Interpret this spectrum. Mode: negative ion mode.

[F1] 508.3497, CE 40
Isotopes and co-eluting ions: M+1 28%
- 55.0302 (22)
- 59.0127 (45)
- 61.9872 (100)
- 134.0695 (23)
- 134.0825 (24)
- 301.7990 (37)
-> No confident formula. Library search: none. RT = 11.8 min

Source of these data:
Organism or sample type: Homo sapiens; Rickettsia parkeri
Acquired on: Thermo Q Exactive HF hybrid Orbitrap
Strain: A549
Time: 4 days
Treatment: Rickettsia parkeri infection
Material: A549 cells
Dataset: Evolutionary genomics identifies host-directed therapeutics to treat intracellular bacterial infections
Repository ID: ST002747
